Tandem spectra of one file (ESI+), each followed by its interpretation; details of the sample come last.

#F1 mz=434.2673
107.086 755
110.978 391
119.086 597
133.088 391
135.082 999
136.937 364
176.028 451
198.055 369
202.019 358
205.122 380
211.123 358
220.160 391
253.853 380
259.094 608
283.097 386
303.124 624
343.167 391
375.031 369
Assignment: Best ion formula, uncertain: C21H41NO6P+. This ion alone may not settle the call. RT = 5.3 min

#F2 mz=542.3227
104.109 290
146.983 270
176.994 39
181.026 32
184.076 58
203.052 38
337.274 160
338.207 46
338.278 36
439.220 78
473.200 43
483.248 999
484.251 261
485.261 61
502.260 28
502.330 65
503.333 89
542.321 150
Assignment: Ion C26H50NNaO7P+, likely [M+Na]+ of C26H50NO7P; structure open. Likely class: Glycerophospholipids. Confidence 0.96. RT = 5.7 min.
Assigned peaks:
- 146.983 C4H4O4P+
- 184.076 C12H10NO+
- 337.274 C21H37O3+
- 338.207 C15H33NO5P+
- 439.220 C21H37NaO6P+
- 483.248 C23H41NaO7P+ (loss of C3H9N)
- 485.261 C23H43NaO7P+ (loss of C3H7N)
- 502.330 C26H49NO6P+ (loss of HNaO)

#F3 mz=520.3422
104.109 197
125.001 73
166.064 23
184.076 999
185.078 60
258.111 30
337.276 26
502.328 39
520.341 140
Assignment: Ion C26H51NO7P+, likely [M+H]+ of C26H50NO7P; structure open. Confidence 0.98. RT = 5.7 min.
Assigned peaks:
- 184.076 C12H10NO+
- 520.341 C26H51NO7P+ (precursor)

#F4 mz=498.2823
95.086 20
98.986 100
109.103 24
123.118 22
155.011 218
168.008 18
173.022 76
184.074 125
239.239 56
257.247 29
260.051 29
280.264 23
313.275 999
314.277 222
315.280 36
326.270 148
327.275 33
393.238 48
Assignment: Probably LPS 16:0, C22H44NO9P, as [M+H]+. Confidence 0.75. RT = 5.7 min.
Assigned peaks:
- 313.275 C19H37O3+
- 326.270 C19H36NO3+
- 393.238 C19H38O6P+

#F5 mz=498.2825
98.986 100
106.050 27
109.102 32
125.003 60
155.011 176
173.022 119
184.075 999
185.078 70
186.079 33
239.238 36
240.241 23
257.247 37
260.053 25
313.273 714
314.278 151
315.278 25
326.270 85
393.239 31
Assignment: Tentatively the lipid LPS 16:0 (C22H44NO9P, [M+H]+). Confidence 0.56. RT = 5.7 min.
Assigned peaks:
- 155.011 C3H8O5P+
- 184.075 C12H10NO+
- 313.273 C19H37O3+
- 326.270 C19H36NO3+

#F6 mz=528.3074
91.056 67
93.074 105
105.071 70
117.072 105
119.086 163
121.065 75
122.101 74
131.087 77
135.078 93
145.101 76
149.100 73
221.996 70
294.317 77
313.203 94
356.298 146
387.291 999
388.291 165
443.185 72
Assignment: Best ion formula, uncertain: C27H47NO7P+. Likely class: Glycerophospholipids. Confidence 0.87. RT = 5.8 min.
Assigned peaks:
- 105.071 C8H9+
- 119.086 C9H11+
- 121.065 C8H9O+
- 145.101 C11H13+
- 221.996 C9H5NO4P+
- 294.317 C20H40N+
- 387.291 C25H39O3+

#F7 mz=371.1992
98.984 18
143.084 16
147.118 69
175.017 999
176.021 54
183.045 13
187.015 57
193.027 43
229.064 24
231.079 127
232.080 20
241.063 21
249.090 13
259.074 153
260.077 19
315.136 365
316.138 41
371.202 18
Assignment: Ion C19H32O5P+, likely [M+H]+ of C19H31O5P; structure open. RT = 5.9 min

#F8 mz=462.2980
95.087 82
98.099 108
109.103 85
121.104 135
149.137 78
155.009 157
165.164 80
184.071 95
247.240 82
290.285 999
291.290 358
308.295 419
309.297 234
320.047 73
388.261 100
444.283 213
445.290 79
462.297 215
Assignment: Probably LPE O-18:3, C23H44NO6P, as [M+H]+. Confidence 0.83. RT = 5.9 min.
Assigned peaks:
- 155.009 C3H8O5P+
- 165.164 C12H21+
- 247.240 C18H31+
- 290.285 C20H36N+
- 308.295 C20H38NO+
- 388.261 C20H39NO4P+ (loss of C3H6O2)
- 444.283 C23H43NO5P+ (loss of H2O)
- 462.297 C23H45NO6P+ (precursor)

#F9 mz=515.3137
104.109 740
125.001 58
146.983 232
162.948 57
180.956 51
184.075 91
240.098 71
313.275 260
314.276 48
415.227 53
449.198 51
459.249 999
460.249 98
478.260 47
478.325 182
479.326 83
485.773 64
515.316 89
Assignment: Best ion formula, uncertain: C26H47N2O6S+. This ion alone may not settle the call. Confidence 0.57. RT = 5.9 min.
Assigned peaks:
- 184.075 C12H10NO+
- 313.275 C19H37O3+
- 459.249 C22H39N2O6S+ (loss of C4H8)
- 515.316 C26H47N2O6S+ (precursor)

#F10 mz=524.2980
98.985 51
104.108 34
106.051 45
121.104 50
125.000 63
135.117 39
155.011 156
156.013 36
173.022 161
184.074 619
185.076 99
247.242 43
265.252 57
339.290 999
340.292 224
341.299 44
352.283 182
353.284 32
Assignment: Tentatively the lipid LPS 18:1 (C24H46NO9P, [M+H]+). Confidence 0.64. RT = 6.0 min.
Assigned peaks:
- 106.051 C3H8NO3+
- 125.000 C2H6O4P+
- 184.074 C12H10NO+
- 247.242 C18H31+
- 265.252 C18H33O+
- 339.290 C21H39O3+
- 352.283 C21H38NO3+

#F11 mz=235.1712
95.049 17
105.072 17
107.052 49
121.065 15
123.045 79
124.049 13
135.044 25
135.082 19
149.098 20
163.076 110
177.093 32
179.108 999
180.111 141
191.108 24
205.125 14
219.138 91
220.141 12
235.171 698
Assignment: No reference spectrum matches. No formula scored well. Mass differences fit C4H8 to 179.108. Fragments with one fitting formula: 123.045 C7H7O2+. RT = 6.1 min

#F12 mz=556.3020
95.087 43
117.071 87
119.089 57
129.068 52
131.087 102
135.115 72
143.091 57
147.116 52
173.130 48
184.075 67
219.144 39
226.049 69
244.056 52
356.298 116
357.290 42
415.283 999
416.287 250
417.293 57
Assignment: Best ion formula, uncertain: C28H47NO8P+. Confidence 0.88. RT = 6.3 min.
Assigned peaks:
- 135.115 C10H15+
- 147.116 C11H15+
- 184.075 C12H10NO+
- 226.049 C13H8NO3+
- 244.056 C6H15NO7P+
- 415.283 C26H39O4+

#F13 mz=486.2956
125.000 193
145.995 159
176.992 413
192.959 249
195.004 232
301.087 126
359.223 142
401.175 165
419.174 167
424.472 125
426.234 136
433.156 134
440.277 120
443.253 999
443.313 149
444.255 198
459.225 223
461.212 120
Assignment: Best ion formula, uncertain: C23H46NNaO6P+. RT = 6.4 min

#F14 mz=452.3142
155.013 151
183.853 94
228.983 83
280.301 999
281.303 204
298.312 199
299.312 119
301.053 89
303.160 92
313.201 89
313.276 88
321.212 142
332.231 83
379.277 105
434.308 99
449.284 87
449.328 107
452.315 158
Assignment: Ion C22H47NO6P+, likely [M+H]+ of C22H46NO6P; structure open. Likely class: Glycerophospholipids. A better scan would help confirm this. Confidence 0.91. RT = 6.4 min.
Assigned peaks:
- 280.301 C19H38N+
- 298.312 C19H40NO+
- 452.315 C22H47NO6P+ (precursor)

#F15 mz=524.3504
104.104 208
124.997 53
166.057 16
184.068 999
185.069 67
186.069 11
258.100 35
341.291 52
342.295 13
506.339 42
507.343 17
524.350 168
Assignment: Best ion formula, uncertain: C27H51NNaO7+. This ion alone may not settle the call. Some main peaks are unassigned, so the spectrum may be mixed. RT = 6.8 min

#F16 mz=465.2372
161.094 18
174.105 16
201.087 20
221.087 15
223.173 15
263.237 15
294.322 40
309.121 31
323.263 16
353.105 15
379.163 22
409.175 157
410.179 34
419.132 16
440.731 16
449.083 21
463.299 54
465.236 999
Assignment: Best ion formula, uncertain: C25H34N2NaO5+. This ion alone may not settle the call. Confidence 0.57. RT = 7.3 min.
Assigned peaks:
- 161.094 C9H14NaO+
- 221.087 C9H14N2NaO3+
- 263.237 C18H31O+
- 409.175 C21H26N2NaO5+ (loss of C4H8)
- 465.236 C25H34N2NaO5+ (precursor)

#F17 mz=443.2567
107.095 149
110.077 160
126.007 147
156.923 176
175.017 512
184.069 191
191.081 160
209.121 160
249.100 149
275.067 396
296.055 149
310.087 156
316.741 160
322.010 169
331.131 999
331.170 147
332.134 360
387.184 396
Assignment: Best ion formula, uncertain: C25H35N2O5+. A better scan would help confirm this. RT = 7.3 min

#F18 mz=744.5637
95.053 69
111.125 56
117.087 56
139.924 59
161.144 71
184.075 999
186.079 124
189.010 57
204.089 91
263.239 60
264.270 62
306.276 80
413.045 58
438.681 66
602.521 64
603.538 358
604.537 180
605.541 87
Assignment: Best ion formula, uncertain: C40H79N3O7P+. Confidence 0.58. RT = 7.6 min.
Assigned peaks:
- 184.075 C12H10NO+
- 264.270 C18H34N+

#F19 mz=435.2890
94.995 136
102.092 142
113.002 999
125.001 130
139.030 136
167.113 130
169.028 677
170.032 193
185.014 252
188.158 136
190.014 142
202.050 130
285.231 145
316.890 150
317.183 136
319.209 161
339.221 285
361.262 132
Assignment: Best ion formula, uncertain: C22H44O6P+. A better scan would help confirm this. Some main peaks are unassigned, so the spectrum may be mixed. RT = 7.7 min

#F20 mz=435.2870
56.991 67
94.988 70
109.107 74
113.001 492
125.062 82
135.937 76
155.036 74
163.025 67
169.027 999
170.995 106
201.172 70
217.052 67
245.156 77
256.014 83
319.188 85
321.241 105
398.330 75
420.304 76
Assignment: Best ion formula, uncertain: C22H44O6P+. A better scan would help confirm this. RT = 7.7 min

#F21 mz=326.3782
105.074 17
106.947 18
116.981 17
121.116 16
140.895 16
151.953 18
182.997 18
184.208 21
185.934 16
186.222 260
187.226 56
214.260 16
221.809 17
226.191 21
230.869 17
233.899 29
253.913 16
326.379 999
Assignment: [M]+ of C22H48N; a weak lead is Didecyl-dimethylammonium, CCCCCCCCCC[N+](C)(C)CCCCCCCCCC or something close to it. Confidence 0.56. RT = 7.8 min.
Assigned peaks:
- 186.222 C12H28N+
- 326.379 C22H48N+ (precursor)
Possible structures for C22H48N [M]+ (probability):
- Didecyl-dimethylammonium, CCCCCCCCCC[N+](C)(C)CCCCCCCCCC 56%
- not listed 44%

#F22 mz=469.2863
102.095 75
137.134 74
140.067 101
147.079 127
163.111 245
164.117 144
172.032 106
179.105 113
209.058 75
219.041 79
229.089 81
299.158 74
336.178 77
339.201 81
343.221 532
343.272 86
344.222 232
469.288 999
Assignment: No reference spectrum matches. No formula scored well. RT = 8.2 min

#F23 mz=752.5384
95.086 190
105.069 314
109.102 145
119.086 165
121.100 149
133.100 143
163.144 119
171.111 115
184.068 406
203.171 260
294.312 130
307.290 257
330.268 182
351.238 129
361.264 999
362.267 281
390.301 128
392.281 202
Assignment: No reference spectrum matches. No formula scored well. Fragments with one fitting formula: 119.086 C9H11+, 109.102 C8H13+, 95.086 C7H11+. RT = 8.4 min

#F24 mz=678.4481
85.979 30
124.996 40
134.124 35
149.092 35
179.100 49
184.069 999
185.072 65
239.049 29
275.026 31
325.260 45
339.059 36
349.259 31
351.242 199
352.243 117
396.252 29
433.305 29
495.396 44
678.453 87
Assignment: Best ion formula, uncertain: C38H65NO7P+. Some main peaks are unassigned, so the spectrum may be mixed. RT = 8.4 min

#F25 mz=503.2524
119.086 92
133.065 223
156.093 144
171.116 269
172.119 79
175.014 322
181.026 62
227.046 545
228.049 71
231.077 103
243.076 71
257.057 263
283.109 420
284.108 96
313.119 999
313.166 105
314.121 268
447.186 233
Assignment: Best ion formula, uncertain: C28H40O6P+. Confidence 0.52. RT = 8.7 min.
Assigned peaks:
- 119.086 C9H11+
- 133.065 C9H9O+
- 171.116 C13H15+
- 175.014 C6H8O4P+
- 181.026 C5H10O5P+
- 227.046 C10H12O4P+
- 231.077 C10H16O4P+
- 243.076 C11H16O4P+
- 257.057 C11H14O5P+
- 283.109 C14H20O4P+
- 313.119 C15H22O5P+

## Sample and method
Source: Homo sapiens
Instrument: maXis
Method: organic extract, maXis
Material: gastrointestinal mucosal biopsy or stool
Project: Human dataset
